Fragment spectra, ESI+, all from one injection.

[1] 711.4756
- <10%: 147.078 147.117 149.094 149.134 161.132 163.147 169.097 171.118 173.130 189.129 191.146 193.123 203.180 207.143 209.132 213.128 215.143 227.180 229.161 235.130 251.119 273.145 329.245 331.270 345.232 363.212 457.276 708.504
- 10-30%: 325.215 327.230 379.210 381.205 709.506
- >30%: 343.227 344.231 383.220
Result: Fragments with one fitting formula: 169.097 C8H13N2O2+, 161.132 C12H17+. No formula scored well. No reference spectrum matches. Retention 6.8 min.

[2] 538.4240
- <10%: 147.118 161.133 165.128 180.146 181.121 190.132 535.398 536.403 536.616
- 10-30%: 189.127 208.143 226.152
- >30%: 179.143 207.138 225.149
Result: Tentative formulas, best first: C28H61NO6P+ (score 0.22, explains 54%). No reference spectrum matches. Retention 6.4 min.

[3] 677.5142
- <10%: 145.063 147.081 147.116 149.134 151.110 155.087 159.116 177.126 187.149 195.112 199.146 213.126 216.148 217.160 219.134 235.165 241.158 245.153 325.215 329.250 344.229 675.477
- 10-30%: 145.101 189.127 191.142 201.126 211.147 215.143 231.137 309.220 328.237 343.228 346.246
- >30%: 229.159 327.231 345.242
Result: Fragments with one fitting formula: 159.116 C12H15+. No formula scored well. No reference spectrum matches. Retention 6.7 min.

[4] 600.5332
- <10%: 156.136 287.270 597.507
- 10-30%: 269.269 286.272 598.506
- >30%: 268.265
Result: Best ion formula, uncertain: C39H70NO3+. Retention 7.4 min.

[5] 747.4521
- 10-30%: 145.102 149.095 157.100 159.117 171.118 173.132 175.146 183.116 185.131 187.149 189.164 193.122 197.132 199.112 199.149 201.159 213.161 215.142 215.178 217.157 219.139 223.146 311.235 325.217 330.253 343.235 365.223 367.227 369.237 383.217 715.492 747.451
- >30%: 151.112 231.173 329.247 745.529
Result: Fragments with one fitting formula: 173.132 C13H17+, 159.117 C12H15+, 149.095 C10H13O+. No formula scored well. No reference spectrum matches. Retention 6.5 min.

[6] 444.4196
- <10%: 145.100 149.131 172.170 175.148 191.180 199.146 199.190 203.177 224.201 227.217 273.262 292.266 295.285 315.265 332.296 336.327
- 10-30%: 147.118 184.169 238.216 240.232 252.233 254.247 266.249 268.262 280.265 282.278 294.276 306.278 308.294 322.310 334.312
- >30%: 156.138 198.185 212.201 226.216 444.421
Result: C30H54NO+; most likely C30H53NO as [M+H]+. No structure assigned. Retention 6.6 min.
Peak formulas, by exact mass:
  444.421 C30H54NO+ (precursor)
  322.310 C21H40NO+
  308.294 C20H38NO+
  306.278 C20H36NO+
  282.278 C18H36NO+
  268.262 C17H34NO+
  254.247 C16H32NO+
  252.233 C16H30NO+
  240.232 C15H30NO+
  238.216 C15H28NO+
  226.216 C14H28NO+
  224.201 C14H26NO+
  212.201 C13H26NO+
  198.185 C12H24NO+
  191.180 C14H23+
  184.169 C11H22NO+
  175.148 C13H19+
  156.138 C9H18NO+
Chance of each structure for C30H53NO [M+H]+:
  CCCCCCNC(=O)CCC(C)C1CCC2C3CCC4CCCCC4(C)C3CCC12C (in silico) 0.17
  CCCNC(=O)CCC(C)C1CCC2C3C(C)CC4CC(C)CCC4(C)C3CC(C)C12C 0.03
  other 0.80

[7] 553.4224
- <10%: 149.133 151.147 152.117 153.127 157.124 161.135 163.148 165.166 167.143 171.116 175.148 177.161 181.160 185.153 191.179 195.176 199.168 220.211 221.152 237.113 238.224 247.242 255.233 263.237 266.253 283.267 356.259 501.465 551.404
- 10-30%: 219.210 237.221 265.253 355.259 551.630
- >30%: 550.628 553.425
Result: The ion is C34H58NaO4+. Class: Fatty Acyls. Another ion of the same compound would help confirm this. Retention 6.9 min.
Peak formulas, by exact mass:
  553.425 C34H58NaO4+ (precursor)
  355.259 C22H36NaO2+
  265.253 C18H33O+
  263.237 C18H31O+
  247.242 C18H31+
  237.221 C16H29O+
  219.210 C16H27+
  191.179 C14H23+
  185.153 C11H21O2+
  175.148 C13H19+
  171.116 C13H15+
  167.143 C11H19O+
  163.148 C12H19+
  153.127 C10H17O+
  149.133 C11H17+

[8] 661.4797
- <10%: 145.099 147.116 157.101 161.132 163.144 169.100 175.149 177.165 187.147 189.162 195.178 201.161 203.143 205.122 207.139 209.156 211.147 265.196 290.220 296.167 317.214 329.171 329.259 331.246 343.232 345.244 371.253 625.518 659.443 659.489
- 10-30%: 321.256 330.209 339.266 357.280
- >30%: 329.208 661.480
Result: Fragments with one fitting formula: 163.144 C7H19N2O2+, 161.132 C12H17+, 157.101 C12H13+. No formula scored well. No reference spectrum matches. Retention 6.6 min.

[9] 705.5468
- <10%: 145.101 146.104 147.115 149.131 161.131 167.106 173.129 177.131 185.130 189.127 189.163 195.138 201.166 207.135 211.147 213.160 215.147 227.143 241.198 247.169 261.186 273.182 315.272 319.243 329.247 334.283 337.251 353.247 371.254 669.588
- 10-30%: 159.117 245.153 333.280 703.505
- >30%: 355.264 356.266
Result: Fragments with one fitting formula: 159.117 C12H15+. No formula scored well. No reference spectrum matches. Retention 6.9 min.

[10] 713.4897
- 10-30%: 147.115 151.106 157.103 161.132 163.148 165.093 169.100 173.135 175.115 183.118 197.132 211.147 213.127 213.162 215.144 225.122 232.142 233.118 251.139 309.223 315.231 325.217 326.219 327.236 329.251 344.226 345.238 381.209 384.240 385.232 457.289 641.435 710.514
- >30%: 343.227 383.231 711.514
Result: Fragments with one fitting formula: 163.148 C12H19+, 161.132 C12H17+. No formula scored well. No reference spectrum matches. Retention 6.7 min.

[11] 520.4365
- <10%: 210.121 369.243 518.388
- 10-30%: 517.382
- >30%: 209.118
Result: A weak lead: FA 22:4 ester of 3-hydroxydecanoic acid, C32H54O4, [M+NH4]+. Another ion of the same compound would help confirm this. Retention 6.4 min.
Peak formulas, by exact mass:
  209.118 C12H17O3+

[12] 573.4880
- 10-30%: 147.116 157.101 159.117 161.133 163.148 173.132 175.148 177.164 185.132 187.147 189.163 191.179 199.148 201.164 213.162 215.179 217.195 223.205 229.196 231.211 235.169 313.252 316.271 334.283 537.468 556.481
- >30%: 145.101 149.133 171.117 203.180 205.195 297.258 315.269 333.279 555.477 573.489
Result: Best ion formula, uncertain: C37H65O4+. Another ion of the same compound would help confirm this. Retention 7.2 min.
Peak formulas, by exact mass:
  573.489 C37H65O4+ (precursor)
  555.477 C37H63O3+ (loss of H2O)
  333.279 C22H37O2+
  313.252 C22H33O+
  235.169 C15H23O2+
  223.205 C15H27O+
  217.195 C16H25+
  215.179 C16H23+
  205.195 C15H25+
  201.164 C15H21+
  199.148 C15H19+
  191.179 C14H23+
  189.163 C14H21+
  187.147 C14H19+
  185.132 C14H17+
  177.164 C13H21+
  175.148 C13H19+
  173.132 C13H17+
  171.117 C13H15+
  163.148 C12H19+
  161.133 C12H17+
  159.117 C12H15+
  157.101 C12H13+
  149.133 C11H17+

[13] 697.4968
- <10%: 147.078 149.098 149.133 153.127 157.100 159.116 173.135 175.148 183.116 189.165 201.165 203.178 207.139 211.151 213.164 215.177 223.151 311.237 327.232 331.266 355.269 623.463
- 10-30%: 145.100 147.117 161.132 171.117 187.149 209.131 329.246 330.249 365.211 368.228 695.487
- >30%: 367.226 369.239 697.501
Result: Fragments with one fitting formula: 161.132 C12H17+, 153.127 C10H17O+. No formula scored well. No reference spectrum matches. Retention 6.7 min.

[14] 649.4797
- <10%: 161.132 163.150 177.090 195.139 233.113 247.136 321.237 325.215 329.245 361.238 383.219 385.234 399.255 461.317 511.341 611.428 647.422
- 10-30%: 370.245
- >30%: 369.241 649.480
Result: Best ion formula, uncertain: C40H66NaO5+. Another ion of the same compound would help confirm this. Retention 6.5 min.
Peak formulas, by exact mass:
  649.480 C40H66NaO5+ (precursor)
  383.219 C22H32NaO4+
  369.241 C24H33O3+
  361.238 C22H33O4+
  325.215 C22H29O2+
  161.132 C12H17+

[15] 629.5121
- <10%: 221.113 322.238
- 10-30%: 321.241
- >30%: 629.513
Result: Best ion formula, uncertain: C40H69O5+. This scan alone may not settle the call. Retention 7.3 min.
Peak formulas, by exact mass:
  629.513 C40H69O5+ (precursor)
  321.241 C20H33O3+

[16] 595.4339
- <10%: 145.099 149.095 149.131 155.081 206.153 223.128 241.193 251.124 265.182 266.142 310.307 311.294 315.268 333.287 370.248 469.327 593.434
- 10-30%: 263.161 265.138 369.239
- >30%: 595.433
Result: Best ion formula, uncertain: C36H60NaO5+. Another ion of the same compound would help confirm this. Retention 6.6 min.
Peak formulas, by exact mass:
  595.433 C36H60NaO5+ (precursor)
  469.327 C28H46NaO4+
  370.248 C22H35NaO3+•
  369.239 C22H34NaO3+
  315.268 C22H35O+
  311.294 C20H39O2+
  263.161 C14H24NaO3+
  251.124 C12H20NaO4+
  149.095 C10H13O+

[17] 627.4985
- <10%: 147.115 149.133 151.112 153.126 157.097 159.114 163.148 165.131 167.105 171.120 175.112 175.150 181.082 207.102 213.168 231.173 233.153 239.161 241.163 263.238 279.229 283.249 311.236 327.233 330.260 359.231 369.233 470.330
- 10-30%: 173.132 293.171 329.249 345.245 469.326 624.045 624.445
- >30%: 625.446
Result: Best ion formula, uncertain: C40H67O5+. Much of the strong signal is not assigned to this ion. Retention 6.6 min.

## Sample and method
MS platform: maXis
Run details: method: LC-MS/MS, maXis Q-ToF, positive mode; material: synthetic acyl ester mixture with fatty acid C22:4; run type: standard
Title: Synthetic mixtures of acyl esters
Keywords: acyl esters, lipid
